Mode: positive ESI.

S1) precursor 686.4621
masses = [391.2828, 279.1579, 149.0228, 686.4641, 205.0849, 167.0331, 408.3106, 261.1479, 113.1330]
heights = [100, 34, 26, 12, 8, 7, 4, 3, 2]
label = ["C24H39O4+", "C16H23O4+", "C8H5O3+", "precursor", "C12H13O3+", "C8H7O4+", "", "", ""]
Interpretation: Tentative composition C40H64NO8+. Another ion of the same compound would help confirm this. (p = 0.86). Observed at 3.7 min.

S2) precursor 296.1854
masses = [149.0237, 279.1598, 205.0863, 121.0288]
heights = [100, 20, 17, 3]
label = ["C8H5O3+", "C16H23O4+", "", ""]
Interpretation: Likely Dibutyl phthalate, CCCCOC(=O)c1ccccc1C(=O)OCCCC or a close isomer (C16H22O4, [M+NH4]+). Likely class: Benzene and substituted derivatives. (p = 0.90). Observed at 4.5 min.
Chance of each structure for C16H22O4 [M+NH4]+: Dibutyl phthalate, CCCCOC(=O)c1ccccc1C(=O)OCCCC, p=45% | Diisobutyl phthalate, CC(C)COC(=O)c1ccccc1C(=O)OCC(C)C, p=3% | other, p=52%

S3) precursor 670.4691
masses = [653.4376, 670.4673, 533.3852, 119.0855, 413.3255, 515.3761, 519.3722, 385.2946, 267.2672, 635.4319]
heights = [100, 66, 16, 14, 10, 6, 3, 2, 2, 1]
label = ["C40H61O7+", "precursor", "C32H53O6+", "C9H11+", "C24H45O5+", "C32H51O5+", "", "", "", ""]
Interpretation: C40H64NO7+; most likely C40H60O7 as [M+NH4]+. No structure assigned. (p = 0.79). Observed at 5.4 min.
Chance of each structure for C40H60O7 [M+NH4]+: CCCCCCCCCCCCCCCCCC(=O)OCC(O)C1OC(c2ccc(C)cc2)OC2COC(c3ccc(C)cc3)OC21, p=30% | CCCCCCCCCCCCCCCCCC(=O)OCC(O)C1OC(c2ccc(C)c(C)c2)OC2COC(c3ccccc3)OC21 (in silico), p=3% | CCCCCCCCCCCCCCCC(=O)OCC(O)C1OC(c2ccc(CC)cc2)OC2COC(c3ccc(CC)cc3)OC21 (in silico), p=3% | other, p=64%

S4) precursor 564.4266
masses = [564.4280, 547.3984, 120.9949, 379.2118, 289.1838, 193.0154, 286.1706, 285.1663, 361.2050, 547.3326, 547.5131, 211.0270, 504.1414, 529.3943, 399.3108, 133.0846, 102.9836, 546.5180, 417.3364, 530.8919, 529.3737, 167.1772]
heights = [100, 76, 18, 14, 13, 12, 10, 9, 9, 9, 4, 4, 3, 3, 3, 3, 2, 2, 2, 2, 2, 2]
label = ["precursor", "C30H59O6S+", "C3H5O3S+", "C18H35O6S+", "C15H29O3S+", "C6H9O5S+", "", "C19H25S+", "", "", "", "C6H11O6S+", "", "", "", "", "", "", "", "", "", ""]
Interpretation: [M+NH4]+ of C30H58O6S; a weak lead is Propanoic acid, 3,3'-sulfonylbis-, didodecyl ester, CCCCCCCCCCCCOC(=O)CCS(=O)(=O)CCC(=O)OCCCCCCCCCCCC or something close to it. (p = 0.58). Observed at 5.8 min.
Chance of each structure for C30H58O6S [M+NH4]+: Propanoic acid, 3,3'-sulfonylbis-, didodecyl ester, CCCCCCCCCCCCOC(=O)CCS(=O)(=O)CCC(=O)OCCCCCCCCCCCC, p=58% | other, p=42%

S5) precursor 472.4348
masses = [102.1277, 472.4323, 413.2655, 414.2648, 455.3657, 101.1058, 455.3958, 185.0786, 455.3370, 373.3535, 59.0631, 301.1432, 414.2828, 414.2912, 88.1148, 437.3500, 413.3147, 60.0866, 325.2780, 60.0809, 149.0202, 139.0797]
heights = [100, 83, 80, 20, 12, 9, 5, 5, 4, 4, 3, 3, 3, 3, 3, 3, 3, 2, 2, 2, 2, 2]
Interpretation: Low-mass fragments fit 102.1277 C6H16N+, 101.1058 C5H13N2+. Observed at 3.4 min.

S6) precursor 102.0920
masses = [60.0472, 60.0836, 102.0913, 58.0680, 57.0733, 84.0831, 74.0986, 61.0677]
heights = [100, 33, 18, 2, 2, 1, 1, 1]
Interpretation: Tentative composition C5H12NO+. Observed at 5.3 min.

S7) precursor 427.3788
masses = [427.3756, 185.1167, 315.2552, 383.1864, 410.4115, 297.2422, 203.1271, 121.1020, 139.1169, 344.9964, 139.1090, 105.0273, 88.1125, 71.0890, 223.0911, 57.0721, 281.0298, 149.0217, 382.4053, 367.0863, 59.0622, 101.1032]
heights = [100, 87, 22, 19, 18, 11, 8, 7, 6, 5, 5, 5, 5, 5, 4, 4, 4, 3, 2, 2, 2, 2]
label = ["precursor", "C10H17O3+", "C18H35O4+", "", "", "C18H33O3+", "C10H19O4+", "C9H13+", "", "", "", "", "", "", "", "", "", "", "", "", "", ""]
Interpretation: C26H51O4+; most likely C26H50O4 as [M+H]+. No structure assigned. Likely class: Fatty Acyls. This scan alone may not settle the call. (p = 0.92). Observed at 5.8 min.
Chance of each structure for C26H50O4 [M+H]+: bis (2ethylhexyl) sebacate, CCCCC(CC)COC(=O)CCCCCCCCC(=O)OCC(CC)CCCC, p=6% | Dioctyl sebacate, CCCCCCCCOC(=O)CCCCCCCCC(=O)OCCCCCCCC, p=5% | other, p=89%

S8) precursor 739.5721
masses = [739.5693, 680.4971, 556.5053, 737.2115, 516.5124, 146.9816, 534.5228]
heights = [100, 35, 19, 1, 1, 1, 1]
label = ["precursor", "C37H72NNaO6P+", "", "", "", "", ""]
Interpretation: C40H81N2NaO6P+; most likely C40H81N2O6P as [M+Na]+. No structure assigned. (p = 0.89). Observed at 6.1 min.

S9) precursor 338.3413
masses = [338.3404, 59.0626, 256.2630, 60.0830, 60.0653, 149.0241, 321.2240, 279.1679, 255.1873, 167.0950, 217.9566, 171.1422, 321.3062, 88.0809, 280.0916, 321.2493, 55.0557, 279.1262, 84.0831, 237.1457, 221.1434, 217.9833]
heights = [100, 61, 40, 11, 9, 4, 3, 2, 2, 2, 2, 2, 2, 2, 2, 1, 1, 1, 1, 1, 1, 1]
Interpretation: Ion formula C22H44NO+; adduct and structure open. This scan alone may not settle the call. Observed at 3.5 min.

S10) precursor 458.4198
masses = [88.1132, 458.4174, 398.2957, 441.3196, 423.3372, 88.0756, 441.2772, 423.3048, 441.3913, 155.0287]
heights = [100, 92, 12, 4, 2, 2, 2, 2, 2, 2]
label = ["C5H14N+", "precursor", "", "", "", "", "", "", "", ""]
Interpretation: Tentative composition C27H56NO4+. This scan alone may not settle the call. (p = 0.76). Observed at 3.4 min.

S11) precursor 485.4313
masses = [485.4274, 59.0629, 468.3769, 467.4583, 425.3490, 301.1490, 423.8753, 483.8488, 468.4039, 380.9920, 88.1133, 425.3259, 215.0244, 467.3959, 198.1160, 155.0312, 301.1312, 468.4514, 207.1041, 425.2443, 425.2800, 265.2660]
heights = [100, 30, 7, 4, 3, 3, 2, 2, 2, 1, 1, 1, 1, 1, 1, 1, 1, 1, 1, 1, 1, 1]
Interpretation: Tentative composition C28H57N2O4+. Another ion of the same compound would help confirm this. Observed at 5.4 min.

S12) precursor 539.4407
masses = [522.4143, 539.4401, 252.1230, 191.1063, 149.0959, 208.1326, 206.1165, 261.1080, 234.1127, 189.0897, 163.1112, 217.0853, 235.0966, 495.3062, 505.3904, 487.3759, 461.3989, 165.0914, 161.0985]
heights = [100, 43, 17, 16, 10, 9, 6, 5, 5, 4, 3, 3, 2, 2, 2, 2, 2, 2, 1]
label = ["C31H56NO5+", "precursor", "C13H18NO4+", "C12H15O2+", "C10H13O+", "C12H18NO2+", "C12H16NO2+", "", "C13H16NO3+", "C12H13O2+", "", "", "", "", "", "", "", "", ""]
Interpretation: Tentative composition C31H59N2O5+. (p = 0.56). Observed at 4.9 min.

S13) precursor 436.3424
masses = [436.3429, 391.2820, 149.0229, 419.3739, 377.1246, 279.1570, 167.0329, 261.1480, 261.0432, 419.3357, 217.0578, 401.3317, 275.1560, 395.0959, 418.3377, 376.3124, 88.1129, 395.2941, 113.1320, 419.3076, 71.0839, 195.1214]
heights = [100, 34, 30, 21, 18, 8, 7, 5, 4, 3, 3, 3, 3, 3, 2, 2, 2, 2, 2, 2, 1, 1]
label = ["precursor", "C24H39O4+", "C8H5O3+", "", "", "C16H23O4+", "C8H7O4+", "", "", "", "", "", "", "", "", "", "", "", "C8H17+", "", "C5H11+", ""]
Interpretation: C26H46NO4+; most likely C26H42O4 as [M+NH4]+. No structure assigned. Likely class: Benzene and substituted derivatives. (p = 0.86). Observed at 3.3 min.

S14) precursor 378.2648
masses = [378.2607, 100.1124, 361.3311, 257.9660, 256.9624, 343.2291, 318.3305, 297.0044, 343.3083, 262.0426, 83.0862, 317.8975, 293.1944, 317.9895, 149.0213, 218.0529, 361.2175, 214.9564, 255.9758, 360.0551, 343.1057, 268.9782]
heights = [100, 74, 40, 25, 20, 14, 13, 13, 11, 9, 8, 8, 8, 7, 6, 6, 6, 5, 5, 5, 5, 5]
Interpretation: Tentative composition C22H36NO4+. Observed at 4.1 min.

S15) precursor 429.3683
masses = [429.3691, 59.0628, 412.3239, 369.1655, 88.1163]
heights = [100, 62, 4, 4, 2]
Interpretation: Ion formula C24H49N2O4+; adduct and structure open. Another ion of the same compound would help confirm this. Observed at 3.4 min.

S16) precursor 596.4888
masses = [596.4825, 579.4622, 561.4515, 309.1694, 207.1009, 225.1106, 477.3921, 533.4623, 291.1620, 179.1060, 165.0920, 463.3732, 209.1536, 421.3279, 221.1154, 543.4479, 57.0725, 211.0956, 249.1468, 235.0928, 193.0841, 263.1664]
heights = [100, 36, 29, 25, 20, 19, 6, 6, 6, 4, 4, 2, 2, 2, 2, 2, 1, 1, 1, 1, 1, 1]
label = ["precursor", "C35H63O6+", "C35H61O5+", "C17H25O5+", "C12H15O3+", "C12H17O4+", "C30H53O4+", "", "", "C11H15O2+", "C10H13O2+", "C29H51O4+", "C13H21O2+", "C26H45O4+", "C13H17O3+", "", "", "", "", "", "", ""]
Interpretation: Tentative composition C35H66NO6+. (p = 0.66). Observed at 6.4 min.

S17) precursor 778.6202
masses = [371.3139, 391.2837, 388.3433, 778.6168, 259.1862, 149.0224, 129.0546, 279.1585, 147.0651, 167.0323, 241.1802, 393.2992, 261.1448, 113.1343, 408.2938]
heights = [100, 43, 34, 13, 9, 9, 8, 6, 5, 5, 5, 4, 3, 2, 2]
label = ["C22H43O4+", "C24H39O4+", "C22H46NO4+", "precursor", "", "C8H5O3+", "C6H9O3+", "C16H23O4+", "C6H11O4+", "C8H7O4+", "C14H25O3+", "", "", "", ""]
Interpretation: Tentative composition C46H84NO8+. Another ion of the same compound would help confirm this. (p = 0.71). Observed at 3.4 min.

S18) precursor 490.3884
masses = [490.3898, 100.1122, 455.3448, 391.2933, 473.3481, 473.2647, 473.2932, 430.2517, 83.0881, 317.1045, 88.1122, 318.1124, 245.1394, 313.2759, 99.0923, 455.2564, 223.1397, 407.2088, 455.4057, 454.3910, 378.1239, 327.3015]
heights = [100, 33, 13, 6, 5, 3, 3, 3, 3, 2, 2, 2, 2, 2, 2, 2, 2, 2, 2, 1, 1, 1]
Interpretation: Low-mass fragments fit 100.1122 C6H14N+, 99.0923 C5H11N2+, 88.1122 C5H14N+. Observed at 4.2 min.

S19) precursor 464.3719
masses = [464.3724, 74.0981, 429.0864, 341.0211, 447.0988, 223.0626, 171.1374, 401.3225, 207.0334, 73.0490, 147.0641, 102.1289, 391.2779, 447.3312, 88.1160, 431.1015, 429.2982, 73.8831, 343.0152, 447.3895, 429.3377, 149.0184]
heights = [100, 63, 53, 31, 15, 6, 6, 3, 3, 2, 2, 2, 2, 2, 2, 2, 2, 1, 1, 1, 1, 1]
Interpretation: Reads as siloxane background ion. (p = 0.95). Observed at 3.6 min.

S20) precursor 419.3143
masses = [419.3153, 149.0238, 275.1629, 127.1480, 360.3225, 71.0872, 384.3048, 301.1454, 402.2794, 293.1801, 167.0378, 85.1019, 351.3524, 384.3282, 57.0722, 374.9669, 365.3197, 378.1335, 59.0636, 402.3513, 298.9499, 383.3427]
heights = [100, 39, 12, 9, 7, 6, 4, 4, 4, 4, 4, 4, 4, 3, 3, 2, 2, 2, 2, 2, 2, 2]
label = ["precursor", "C8H5O3+", "C17H23O3+", "C9H19+", "", "", "", "", "", "", "", "C6H13+", "", "", "", "", "", "", "", "", "", ""]
Interpretation: C26H43O4+; most likely C26H42O4 as [M+H]+. No structure assigned. Likely class: Benzene and substituted derivatives. This scan alone may not settle the call. (p = 0.86). Observed at 4.2 min.

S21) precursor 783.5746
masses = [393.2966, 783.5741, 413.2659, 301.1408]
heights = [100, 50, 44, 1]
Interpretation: C46H80NaO8+; most likely C46H80O8 as [M+Na]+. No structure assigned. (p = 0.73). Observed at 3.4 min.
Chance of each structure for C46H80O8 [M+Na]+: CC(CCC(=O)O)C1CCC2C3C(O)CC4CC(OC(=O)CCCCCCCCCCCCCCCCCCCCC(=O)O)CCC4(C)C3CC(O)C12C (in silico), p=13% | other, p=87%

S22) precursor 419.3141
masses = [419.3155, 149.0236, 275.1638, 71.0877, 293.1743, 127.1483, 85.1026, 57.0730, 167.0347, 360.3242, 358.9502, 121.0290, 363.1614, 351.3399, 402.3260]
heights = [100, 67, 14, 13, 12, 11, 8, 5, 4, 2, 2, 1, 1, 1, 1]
label = ["precursor", "C8H5O3+", "C17H23O3+", "", "C17H25O4+", "C9H19+", "", "", "C8H7O4+", "", "", "", "", "", ""]
Interpretation: Likely Diisononyl phthalate, CC(C)CCCCCCOC(=O)c1ccccc1C(=O)OCCCCCCC(C)C or a close isomer (C26H42O4, [M+H]+). Likely class: Benzene and substituted derivatives. (p = 0.76). Observed at 4.5 min.
Chance of each structure for C26H42O4 [M+H]+: Diisononyl phthalate, CC(C)CCCCCCOC(=O)c1ccccc1C(=O)OCCCCCCC(C)C, p=76% | Bis(3,5,5-trimethylhexyl) phthalate, CC(CCOC(=O)c1ccccc1C(=O)OCCC(C)CC(C)(C)C)CC(C)(C)C, p=8% | other, p=16%

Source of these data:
Method: QTOF positive mode
Run type: standard
Material: lipid standards
Study: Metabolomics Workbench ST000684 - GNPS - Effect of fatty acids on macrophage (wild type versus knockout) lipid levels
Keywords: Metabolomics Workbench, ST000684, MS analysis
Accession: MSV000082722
